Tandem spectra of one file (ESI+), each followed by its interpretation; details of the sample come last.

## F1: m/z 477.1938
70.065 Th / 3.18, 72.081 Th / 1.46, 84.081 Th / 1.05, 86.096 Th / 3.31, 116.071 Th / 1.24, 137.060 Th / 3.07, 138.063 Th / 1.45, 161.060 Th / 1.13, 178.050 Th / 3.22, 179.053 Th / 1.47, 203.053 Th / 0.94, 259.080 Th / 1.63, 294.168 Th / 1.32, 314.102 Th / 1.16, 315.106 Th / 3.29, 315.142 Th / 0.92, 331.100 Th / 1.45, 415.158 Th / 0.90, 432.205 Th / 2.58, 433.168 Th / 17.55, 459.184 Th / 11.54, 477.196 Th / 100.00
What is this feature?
Losses from the precursor: H2O to 459.184. By mass alone: 116.071 C5H10NO2+, 86.096 C5H12N+, 84.081 C5H10N+, 72.081 C4H10N+, 70.065 C4H8N+. Commonly read as 86.096 (leucine or isoleucine immonium), 70.065 (proline immonium), though other structures fit. Elutes at 7.6 min.

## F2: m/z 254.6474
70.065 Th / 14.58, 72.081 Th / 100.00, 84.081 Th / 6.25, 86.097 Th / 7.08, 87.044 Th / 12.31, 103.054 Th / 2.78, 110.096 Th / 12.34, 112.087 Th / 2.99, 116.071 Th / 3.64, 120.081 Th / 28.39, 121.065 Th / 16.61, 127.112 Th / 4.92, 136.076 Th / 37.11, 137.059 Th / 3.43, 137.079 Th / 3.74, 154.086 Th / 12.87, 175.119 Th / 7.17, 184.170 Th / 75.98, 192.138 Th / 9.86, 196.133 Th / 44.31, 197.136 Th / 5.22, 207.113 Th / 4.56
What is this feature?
No annotation. Elutes at 7.5 min.

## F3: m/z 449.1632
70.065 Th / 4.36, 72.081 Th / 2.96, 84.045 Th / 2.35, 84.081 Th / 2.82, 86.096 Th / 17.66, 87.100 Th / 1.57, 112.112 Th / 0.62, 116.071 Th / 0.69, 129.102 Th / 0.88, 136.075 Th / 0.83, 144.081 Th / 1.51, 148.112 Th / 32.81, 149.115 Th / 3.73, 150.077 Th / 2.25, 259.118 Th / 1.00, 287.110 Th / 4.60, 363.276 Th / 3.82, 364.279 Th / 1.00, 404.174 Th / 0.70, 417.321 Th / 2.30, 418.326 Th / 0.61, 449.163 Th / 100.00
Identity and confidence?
Tentative formulas, best first: C24H25N4O3S+, score 0.13. Losses from the precursor: C6H10O5 to 287.110. By mass alone: 150.077 C6H8N5+, 148.112 C10H14N+, 86.096 C5H12N+, 84.081 C5H10N+, 84.045 C4H6NO+, 72.081 C4H10N+, 70.065 C4H8N+. Commonly read as 86.096 (leucine or isoleucine immonium), though other structures fit. Elutes at 7.4 min.

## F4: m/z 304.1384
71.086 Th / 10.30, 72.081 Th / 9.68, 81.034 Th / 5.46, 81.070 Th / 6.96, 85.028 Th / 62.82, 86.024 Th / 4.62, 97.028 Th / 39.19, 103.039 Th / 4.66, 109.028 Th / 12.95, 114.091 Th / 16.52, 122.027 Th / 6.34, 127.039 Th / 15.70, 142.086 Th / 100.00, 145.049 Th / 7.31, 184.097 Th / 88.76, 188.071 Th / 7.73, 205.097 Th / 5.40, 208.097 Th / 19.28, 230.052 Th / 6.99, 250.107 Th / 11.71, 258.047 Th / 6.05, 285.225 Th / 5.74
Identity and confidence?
Ion C13H22NO7+, likely [M+H]+ of C13H21NO7; structure open. Confidence 0.78. Elutes at 7.9 min.
Assigned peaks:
- 71.086 C5H11+
- 72.081 C4H10N+
- 81.034 C5H5O+
- 81.070 C6H9+
- 85.028 C4H5O2+
- 86.024 C3H4NO2+
- 97.028 C5H5O2+
- 103.039 C4H7O3+
- 109.028 C6H5O2+
- 114.091 C6H12NO+
- 127.039 C6H7O3+
- 142.086 C7H12NO2+
- 145.049 C6H9O4+
- 184.097 C9H14NO3+
- 188.071 C11H10NO2+
- 208.097 C11H14NO3+ loss of C2H8O4
- 250.107 C13H16NO4+ loss of 3 H2O

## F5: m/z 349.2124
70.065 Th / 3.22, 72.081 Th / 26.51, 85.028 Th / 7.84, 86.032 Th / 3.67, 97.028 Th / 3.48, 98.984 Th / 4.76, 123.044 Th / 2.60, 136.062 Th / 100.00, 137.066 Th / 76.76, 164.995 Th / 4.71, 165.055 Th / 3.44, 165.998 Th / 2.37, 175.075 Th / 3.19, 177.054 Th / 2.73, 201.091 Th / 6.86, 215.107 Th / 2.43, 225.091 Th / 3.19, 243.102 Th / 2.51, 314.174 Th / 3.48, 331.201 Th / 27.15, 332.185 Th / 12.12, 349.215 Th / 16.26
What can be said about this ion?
Losses from the precursor: NH3 to 332.185, H2O to 331.201. By mass alone: 136.062 C5H6N5+, 85.028 C4H5O2+, 72.081 C4H10N+. Commonly read as 136.062 (protonated adenine), though other structures fit. Elutes at 7.9 min.

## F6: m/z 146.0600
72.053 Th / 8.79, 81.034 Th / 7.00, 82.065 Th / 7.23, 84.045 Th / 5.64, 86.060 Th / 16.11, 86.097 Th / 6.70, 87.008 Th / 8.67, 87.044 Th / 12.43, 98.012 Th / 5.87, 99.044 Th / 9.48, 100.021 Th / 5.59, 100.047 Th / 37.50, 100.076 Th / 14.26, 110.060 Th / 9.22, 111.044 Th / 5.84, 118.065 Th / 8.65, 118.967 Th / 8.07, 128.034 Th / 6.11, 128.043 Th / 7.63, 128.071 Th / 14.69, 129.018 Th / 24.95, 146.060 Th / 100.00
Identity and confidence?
Best ion formula, uncertain: C9H8NO+. Possibly formed in the source. Elutes at 5.5 min.

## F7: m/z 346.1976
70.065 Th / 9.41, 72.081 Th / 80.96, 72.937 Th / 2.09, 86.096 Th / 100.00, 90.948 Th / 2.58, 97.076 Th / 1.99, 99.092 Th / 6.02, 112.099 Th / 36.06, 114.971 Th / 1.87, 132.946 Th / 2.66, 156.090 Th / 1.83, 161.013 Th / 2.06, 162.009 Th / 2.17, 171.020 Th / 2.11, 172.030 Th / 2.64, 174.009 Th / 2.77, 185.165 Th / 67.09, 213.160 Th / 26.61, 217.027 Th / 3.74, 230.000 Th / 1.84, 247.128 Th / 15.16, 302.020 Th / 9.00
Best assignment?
Tentatively Leu-Asp-Val, CC(C)CC(N)C(=O)NC(CC(=O)O)C(=O)NC(C(=O)O)C(C)C or a related isomer (C15H27N3O6, [M+H]+). Likely class: Polypeptides. Confidence 0.51. Elutes at 6.5 min.
Assigned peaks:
- 70.065 C4H8N+
- 72.081 C4H10N+
- 86.096 C5H12N+
- 99.092 C5H11N2+
- 185.165 C10H21N2O+
- 213.160 C11H21N2O2+
- 247.128 C10H19N2O5+ loss of C5H9NO

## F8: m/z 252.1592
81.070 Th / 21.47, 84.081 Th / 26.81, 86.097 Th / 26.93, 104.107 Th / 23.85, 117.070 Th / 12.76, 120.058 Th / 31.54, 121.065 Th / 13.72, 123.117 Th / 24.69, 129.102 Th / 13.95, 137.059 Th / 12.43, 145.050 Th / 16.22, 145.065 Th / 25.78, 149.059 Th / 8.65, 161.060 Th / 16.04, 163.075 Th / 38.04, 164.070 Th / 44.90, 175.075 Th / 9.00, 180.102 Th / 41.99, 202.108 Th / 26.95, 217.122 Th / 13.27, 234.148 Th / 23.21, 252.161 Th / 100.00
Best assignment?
Ion C14H22NO3+, likely [M+H]+ of C14H21NO3; structure open. Confidence 0.87. Elutes at 7.6 min.
Ranked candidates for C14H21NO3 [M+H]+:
- CC(C)C(O)CC1NCCc2cc(O)c(O)cc21 (in silico): 0.11
- 1-(aminomethyl)-3-butyl-3,4-dihydro-1H-isochromene-5,6-diol, CCCCC1Cc2c(ccc(O)c2O)C(CN)O1: 0.03
- CCCC(O)CC1NCCc2cc(O)c(O)cc21 (in silico): 0.03
- none of these: 0.83
Assigned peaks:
- 81.070 C6H9+
- 84.081 C5H10N+
- 86.097 C5H12N+
- 104.107 C5H14NO+
- 117.070 C9H9+
- 120.058 C8H8O+•
- 121.065 C8H9O+
- 123.117 C9H15+
- 137.059 C8H9O2+
- 149.059 C9H9O2+
- 163.075 C10H11O2+ loss of C4H11NO
- 164.070 C9H10NO2+ loss of C5H12O
- 175.075 C11H11O2+ loss of C3H11NO
- 180.102 C10H14NO2+ loss of C4H8O
- 217.122 C14H17O2+ loss of H2O + NH3
- 234.148 C14H20NO2+ loss of H2O
- 252.161 C14H22NO3+ precursor

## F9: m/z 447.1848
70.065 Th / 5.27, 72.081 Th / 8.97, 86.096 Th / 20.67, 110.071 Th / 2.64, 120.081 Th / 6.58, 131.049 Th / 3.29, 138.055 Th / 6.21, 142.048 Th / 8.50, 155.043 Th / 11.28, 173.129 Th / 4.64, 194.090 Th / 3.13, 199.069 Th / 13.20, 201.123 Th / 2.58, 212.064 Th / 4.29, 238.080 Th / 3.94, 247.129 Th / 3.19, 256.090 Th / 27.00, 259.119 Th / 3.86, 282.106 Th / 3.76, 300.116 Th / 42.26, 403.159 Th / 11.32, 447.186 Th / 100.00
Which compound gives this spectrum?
Ion C19H28N4NaO7+, likely [M+Na]+ of C19H28N4O7; structure open. Another ion of the same compound would help confirm this. Confidence 0.86. Elutes at 7.6 min.
Assigned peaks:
- 70.065 C4H8N+
- 72.081 C4H10N+
- 86.096 C5H12N+
- 110.071 C5H8N3+
- 120.081 C8H10N+
- 131.049 C9H7O+
- 138.055 C7H8NO2+
- 142.048 C4H9NNaO3+
- 155.043 C4H8N2NaO3+
- 173.129 C8H17N2O2+
- 194.090 C7H13N3NaO2+
- 199.069 C6H12N2NaO4+
- 201.123 C9H17N2O3+
- 212.064 C6H11N3NaO4+
- 238.080 C8H13N3NaO4+
- 247.129 C10H19N2O5+
- 256.090 C8H15N3NaO5+
- 259.119 C13H15N4O2+
- 282.106 C10H17N3NaO5+
- 300.116 C10H19N3NaO6+
- 403.159 C17H24N4NaO6+ loss of C2H4O
- 447.186 C19H28N4NaO7+ precursor

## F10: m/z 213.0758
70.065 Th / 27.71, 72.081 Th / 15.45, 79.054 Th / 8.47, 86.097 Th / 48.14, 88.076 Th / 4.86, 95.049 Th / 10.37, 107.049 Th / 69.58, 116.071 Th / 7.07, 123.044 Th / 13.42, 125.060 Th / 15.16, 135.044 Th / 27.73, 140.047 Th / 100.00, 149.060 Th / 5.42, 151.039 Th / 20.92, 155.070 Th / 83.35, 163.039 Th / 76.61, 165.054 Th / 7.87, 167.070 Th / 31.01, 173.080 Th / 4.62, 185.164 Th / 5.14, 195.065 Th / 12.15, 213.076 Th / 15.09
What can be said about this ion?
Losses from the precursor: H2O to 195.065, CH2O2 to 167.070. By mass alone: 155.070 C8H11O3+, 125.060 C7H9O2+, 123.044 C7H7O2+, 107.049 C7H7O+, 95.049 C6H7O+, 79.054 C6H7+, 70.065 C4H8N+. Commonly read as 70.065 (proline immonium), though other structures fit. Elutes at 7.6 min.

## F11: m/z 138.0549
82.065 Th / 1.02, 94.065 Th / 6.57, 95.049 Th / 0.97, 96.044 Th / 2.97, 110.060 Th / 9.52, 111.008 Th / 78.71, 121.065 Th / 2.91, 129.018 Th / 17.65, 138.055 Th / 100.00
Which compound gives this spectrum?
Composition C7H8NO2+; not identified further. Elutes at 5.6 min.

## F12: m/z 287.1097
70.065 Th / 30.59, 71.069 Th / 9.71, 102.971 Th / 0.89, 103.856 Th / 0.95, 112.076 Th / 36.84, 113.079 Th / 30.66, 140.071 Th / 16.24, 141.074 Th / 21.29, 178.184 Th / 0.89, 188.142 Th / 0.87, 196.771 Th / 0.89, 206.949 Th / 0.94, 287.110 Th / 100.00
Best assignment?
By mass alone: 140.071 C7H10NO2+, 112.076 C6H10NO+, 70.065 C4H8N+. Commonly read as 70.065 (proline immonium), though other structures fit. Elutes at 6.8 min.

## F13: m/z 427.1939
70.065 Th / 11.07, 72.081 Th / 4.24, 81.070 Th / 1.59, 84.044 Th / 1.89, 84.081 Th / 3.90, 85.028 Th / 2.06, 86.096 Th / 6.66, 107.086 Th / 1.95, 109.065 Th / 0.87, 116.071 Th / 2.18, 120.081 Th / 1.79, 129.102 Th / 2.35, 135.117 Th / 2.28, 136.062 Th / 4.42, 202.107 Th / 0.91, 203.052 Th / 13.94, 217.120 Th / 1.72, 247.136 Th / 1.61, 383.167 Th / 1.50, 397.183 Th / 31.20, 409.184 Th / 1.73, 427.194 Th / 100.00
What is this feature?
Tentative formulas, best first: C17H27N6O7+, score 0.36. Losses from the precursor: CH2O to 397.183. By mass alone: 136.062 C5H6N5+, 135.117 C10H15+, 129.102 C6H13N2O+, 120.081 C8H10N+, 116.071 C5H10NO2+, 107.086 C8H11+, 86.096 C5H12N+, 85.028 C4H5O2+, 84.081 C5H10N+, 84.044 C4H6NO+, 81.070 C6H9+, 72.081 C4H10N+, 70.065 C4H8N+. Commonly read as 86.096 (leucine or isoleucine immonium), 70.065 (proline immonium), though other structures fit. Elutes at 7.8 min.

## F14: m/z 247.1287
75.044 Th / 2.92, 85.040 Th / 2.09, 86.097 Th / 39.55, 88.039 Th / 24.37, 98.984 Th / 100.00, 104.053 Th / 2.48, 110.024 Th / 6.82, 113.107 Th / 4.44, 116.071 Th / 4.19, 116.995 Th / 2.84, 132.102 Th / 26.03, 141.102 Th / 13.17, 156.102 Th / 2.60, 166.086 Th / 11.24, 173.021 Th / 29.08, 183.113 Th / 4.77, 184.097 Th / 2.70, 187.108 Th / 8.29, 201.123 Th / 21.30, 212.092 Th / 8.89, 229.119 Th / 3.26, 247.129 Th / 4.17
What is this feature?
Tentatively aspartylleucine, CC(C)CC(NC(=O)C(N)CC(=O)O)C(=O)O or a related isomer (C10H18N2O5, [M+H]+). Likely class: Carboxylic acids and derivatives. Confidence 0.60. Elutes at 5.0 min.
Ranked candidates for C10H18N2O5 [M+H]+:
- aspartylleucine, CC(C)CC(NC(=O)C(N)CC(=O)O)C(=O)O: 0.60
- Asp-Ile, CCC(C)C(NC(=O)C(N)CC(=O)O)C(=O)O: 0.10
- none of these: 0.30
Assigned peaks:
- 86.097 C5H12N+
- 88.039 C3H6NO2+
- 110.024 C5H4NO2+
- 113.107 C6H13N2+
- 116.071 C5H10NO2+
- 132.102 C6H14NO2+
- 141.102 C7H13N2O+
- 166.086 C9H12NO2+ loss of CH7NO3
- 183.113 C9H15N2O2+ loss of CH2O2 + H2O
- 187.108 C8H15N2O3+ loss of C2H4O2
- 201.123 C9H17N2O3+ loss of CH2O2
- 212.092 C10H14NO4+ loss of H2O + NH3
- 247.129 C10H19N2O5+ precursor

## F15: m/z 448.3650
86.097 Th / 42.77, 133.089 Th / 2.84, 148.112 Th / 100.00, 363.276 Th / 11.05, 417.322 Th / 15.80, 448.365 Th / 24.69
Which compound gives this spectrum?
Losses from the precursor: CH5N to 417.322. By mass alone: 148.112 C10H14N+, 86.097 C5H12N+. Commonly read as 86.097 (leucine or isoleucine immonium), though other structures fit. Elutes at 7.2 min.

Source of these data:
Sample origin: Solanum lycopersicum
Mass spectrometer: Q Exactive
This injection: extract: methanol-water (1:1); method: Scherzo column, positive ESI, Q Exactive; material: Leaves
Project: Tomato Endophyte Positive Mode
Tags: Tomato, Endophyte
Accession: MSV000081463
